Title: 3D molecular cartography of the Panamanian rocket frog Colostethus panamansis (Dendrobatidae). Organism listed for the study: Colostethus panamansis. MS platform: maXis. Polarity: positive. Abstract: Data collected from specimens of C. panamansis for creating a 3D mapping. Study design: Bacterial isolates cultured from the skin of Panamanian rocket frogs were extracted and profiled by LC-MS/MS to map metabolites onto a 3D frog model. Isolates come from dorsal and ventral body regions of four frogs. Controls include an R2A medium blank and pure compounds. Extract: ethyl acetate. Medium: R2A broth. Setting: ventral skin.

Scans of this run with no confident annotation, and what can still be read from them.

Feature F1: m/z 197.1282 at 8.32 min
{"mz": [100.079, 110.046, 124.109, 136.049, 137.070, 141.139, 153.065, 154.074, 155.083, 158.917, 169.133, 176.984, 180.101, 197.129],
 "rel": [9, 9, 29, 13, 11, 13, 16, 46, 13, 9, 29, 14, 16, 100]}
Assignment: Ion formula probably C10H17N2O2+.
Fragment ions: 197.129 precursor | 180.101 C10H14NO2+ (loss of NH3) | 169.133 C9H17N2O+ (loss of CO) | 155.083 C7H11N2O2+ (loss of C3H6) | 153.065 C7H9N2O2+ (loss of C3H8) | 141.139 C8H17N2+ (loss of C2O2) | 137.070 C7H9N2O+ (loss of C3H8O)

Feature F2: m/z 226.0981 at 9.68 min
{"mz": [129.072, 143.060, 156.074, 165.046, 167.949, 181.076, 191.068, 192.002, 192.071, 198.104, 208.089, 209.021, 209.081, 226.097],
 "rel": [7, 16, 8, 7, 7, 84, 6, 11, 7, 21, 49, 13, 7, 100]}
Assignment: Ion formula probably C13H12N3O+.
Fragment ions: 226.097 precursor | 208.089 C13H10N3+ (loss of H2O) | 198.104 C12H12N3+ (loss of CO) | 181.076 C12H9N2+ (loss of CH3NO) | 143.060 C9H7N2+ (loss of C4H5NO)

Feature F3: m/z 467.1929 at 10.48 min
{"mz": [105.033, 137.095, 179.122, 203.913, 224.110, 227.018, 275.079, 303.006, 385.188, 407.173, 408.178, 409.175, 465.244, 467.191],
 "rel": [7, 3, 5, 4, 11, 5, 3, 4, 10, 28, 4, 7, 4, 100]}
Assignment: Losses from the precursor: C2H4O2 to 407.173. Formula: undetermined. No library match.
